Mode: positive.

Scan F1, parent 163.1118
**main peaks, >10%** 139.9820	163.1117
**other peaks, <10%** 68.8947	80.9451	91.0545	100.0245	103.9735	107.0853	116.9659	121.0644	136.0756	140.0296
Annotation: Mass differences fit C3H6 to 121.0644. Best ion formula, uncertain: C11H15O+. This scan alone may not settle the call. RT 3.0 min.

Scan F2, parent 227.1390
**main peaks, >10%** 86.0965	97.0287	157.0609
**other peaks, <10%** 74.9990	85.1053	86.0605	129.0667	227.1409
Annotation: Tentatively pentobarbital, CCCC(C)C1(CC)C(=O)NC(=O)NC1=O (C11H18N2O3, [M+H]+). RT 3.1 min.
Chance of each structure for C11H18N2O3 [M+H]+: pentobarbital, CCCC(C)C1(CC)C(=O)NC(=O)NC1=O (59%); Amobarbital, CCC1(CCC(C)C)C(=O)N=C(O)NC1=O (14%); 5-ethyl-5-pentan-3-yl-1,3-diazinane-2,4,6-trione, CCC(CC)C1(CC)C(=O)NC(=O)NC1=O (8%); something else (19%)

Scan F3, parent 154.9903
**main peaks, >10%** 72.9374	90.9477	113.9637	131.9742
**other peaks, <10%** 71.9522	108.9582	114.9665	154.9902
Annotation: Reads as inorganic or metal-containing ion. RT 3.1 min.

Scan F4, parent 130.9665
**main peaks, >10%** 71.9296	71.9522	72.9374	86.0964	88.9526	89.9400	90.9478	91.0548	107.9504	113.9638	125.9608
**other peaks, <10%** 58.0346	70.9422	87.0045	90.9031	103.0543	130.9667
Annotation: Reads as inorganic or metal-containing ion. RT 3.1 min.

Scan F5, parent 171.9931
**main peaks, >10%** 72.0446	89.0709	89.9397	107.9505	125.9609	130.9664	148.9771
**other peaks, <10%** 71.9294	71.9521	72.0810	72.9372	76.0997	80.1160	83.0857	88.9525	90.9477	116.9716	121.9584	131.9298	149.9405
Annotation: Reads as inorganic or metal-containing ion. RT 3.1 min.

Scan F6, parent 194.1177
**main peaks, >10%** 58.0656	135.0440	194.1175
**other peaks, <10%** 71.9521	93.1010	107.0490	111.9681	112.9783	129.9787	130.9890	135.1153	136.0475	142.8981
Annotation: Mass differences fit C3H9N to 135.0440. C11H16NO2+; most likely C11H16NO2 as [M]+. No structure assigned. RT 3.2 min.
Chance of each structure for C11H16NO2 [M]+: (4-carboxyphenyl)methyl-trimethylazanium, C[N+](C)(C)Cc1ccc(C(=O)O)cc1 (48%); (3-carboxyphenyl)methyl-trimethylazanium, C[N+](C)(C)Cc1cccc(C(=O)O)c1 (3%); something else (49%)

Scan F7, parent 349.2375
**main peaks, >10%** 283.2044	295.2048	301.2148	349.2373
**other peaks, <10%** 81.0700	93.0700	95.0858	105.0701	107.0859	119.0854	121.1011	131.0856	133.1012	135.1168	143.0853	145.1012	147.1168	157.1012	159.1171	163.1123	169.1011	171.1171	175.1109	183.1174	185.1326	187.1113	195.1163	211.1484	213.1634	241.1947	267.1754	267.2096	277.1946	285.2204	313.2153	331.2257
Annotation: Mass differences fit 2 H2O to 313.2153, 3 H2O to 295.2048, CH2O2 + H2O to 285.2204. Tentatively Alfadolone, CC12CC(=O)C3C(CCC4CC(O)CCC43C)C1CCC2C(=O)CO (C21H32O4, [M+H]+). Class: Steroids and steroid derivatives. RT 3.3 min.
Chance of each structure for C21H32O4 [M+H]+: Alfadolone, CC12CC(=O)C3C(CCC4CC(O)CCC43C)C1CCC2C(=O)CO (61%); CC(=O)C1(O)CCC2C3CCC4CC(O)CCC4(C)C3C(=O)CC21C (7%); CC12CCCCC1CCC1C2C2CC3(C(O)O2)C(C(=O)CO)CCC13 (5%); CC12CCC(O)CC1CCC1C2C(=O)CC2(C)C1CCC(=O)C2(C)O (4%); something else (23%)

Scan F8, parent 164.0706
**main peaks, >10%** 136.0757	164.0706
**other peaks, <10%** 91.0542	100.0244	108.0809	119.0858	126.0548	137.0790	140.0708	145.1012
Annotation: Mass differences fit CO to 136.0757. The ion is C9H10NO2+. This scan alone may not settle the call. RT 3.3 min.

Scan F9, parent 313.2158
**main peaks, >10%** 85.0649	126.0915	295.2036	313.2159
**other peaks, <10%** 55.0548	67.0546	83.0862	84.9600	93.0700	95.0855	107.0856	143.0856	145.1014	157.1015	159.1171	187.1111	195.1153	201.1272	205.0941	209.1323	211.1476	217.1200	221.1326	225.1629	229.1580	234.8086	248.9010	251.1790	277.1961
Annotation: Peaks explained: 157.1015 C12H13+, 85.0649 C5H9O+. The ion is C21H29O2+. RT 3.4 min.

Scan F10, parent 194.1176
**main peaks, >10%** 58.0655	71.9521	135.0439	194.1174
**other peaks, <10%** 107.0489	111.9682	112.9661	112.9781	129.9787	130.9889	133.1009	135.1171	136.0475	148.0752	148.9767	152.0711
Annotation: Mass differences fit C3H9N to 135.0439. C11H16NO2+; most likely C11H16NO2 as [M]+. No structure assigned. RT 3.5 min.
Chance of each structure for C11H16NO2 [M]+: (4-carboxyphenyl)methyl-trimethylazanium, C[N+](C)(C)Cc1ccc(C(=O)O)cc1 (48%); (3-carboxyphenyl)methyl-trimethylazanium, C[N+](C)(C)Cc1cccc(C(=O)O)c1 (3%); something else (49%)

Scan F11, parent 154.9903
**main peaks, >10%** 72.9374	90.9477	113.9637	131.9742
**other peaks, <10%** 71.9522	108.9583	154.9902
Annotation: Reads as inorganic or metal-containing ion. RT 3.6 min.

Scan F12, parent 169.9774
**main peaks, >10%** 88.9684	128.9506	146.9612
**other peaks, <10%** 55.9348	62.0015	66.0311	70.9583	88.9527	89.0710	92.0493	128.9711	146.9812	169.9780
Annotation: Reads as inorganic or metal-containing ion. RT 3.8 min.

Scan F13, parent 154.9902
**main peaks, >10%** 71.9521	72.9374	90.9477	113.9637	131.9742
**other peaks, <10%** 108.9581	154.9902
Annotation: Reads as inorganic or metal-containing ion. RT 3.8 min.

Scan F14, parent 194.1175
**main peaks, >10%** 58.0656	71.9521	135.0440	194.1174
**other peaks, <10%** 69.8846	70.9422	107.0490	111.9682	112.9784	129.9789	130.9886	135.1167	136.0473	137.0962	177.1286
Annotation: Mass differences fit C3H9N to 135.0440. C11H16NO2+; most likely C11H16NO2 as [M]+. No structure assigned. RT 3.9 min.
Chance of each structure for C11H16NO2 [M]+: (4-carboxyphenyl)methyl-trimethylazanium, C[N+](C)(C)Cc1ccc(C(=O)O)cc1 (48%); (3-carboxyphenyl)methyl-trimethylazanium, C[N+](C)(C)Cc1cccc(C(=O)O)c1 (3%); something else (49%)

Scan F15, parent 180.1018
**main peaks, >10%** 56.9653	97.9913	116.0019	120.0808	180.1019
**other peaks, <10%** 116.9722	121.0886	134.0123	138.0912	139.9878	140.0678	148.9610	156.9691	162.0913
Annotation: Mass differences fit H2O to 162.0913, C2H2O to 138.0912, C2H4O2 to 120.0808. Assigned ions: 162.0913 C10H12NO+, 138.0912 C8H12NO+, 120.0808 C8H10N+. The ion is C10H14NO2+. RT 3.9 min.

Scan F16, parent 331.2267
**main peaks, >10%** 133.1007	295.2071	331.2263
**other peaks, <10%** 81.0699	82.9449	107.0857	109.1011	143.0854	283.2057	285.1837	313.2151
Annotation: Mass differences fit H2O to 313.2151. Assigned ions: 313.2151 C21H29O2+, 283.2057 C20H27O+, 133.1007 C10H13+. Tentatively Bezisterim, C#CC1(O)CCC2C3C(O)C=C4CC(O)CCC4(C)C3CCC21C (C21H30O3, [M+H]+). RT 3.9 min.
Chance of each structure for C21H30O3 [M+H]+: Bezisterim, C#CC1(O)CCC2C3C(O)C=C4CC(O)CCC4(C)C3CCC21C (62%); something else (38%)

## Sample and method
Source: Rattus
Acquired on: Q Exactive
Study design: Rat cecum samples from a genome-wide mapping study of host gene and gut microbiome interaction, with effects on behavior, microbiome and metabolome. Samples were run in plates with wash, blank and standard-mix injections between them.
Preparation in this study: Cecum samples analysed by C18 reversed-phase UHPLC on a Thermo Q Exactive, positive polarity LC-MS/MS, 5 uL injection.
Material: cecum
Method: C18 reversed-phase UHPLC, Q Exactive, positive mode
Dataset: SEED - Rat Cecum
Repository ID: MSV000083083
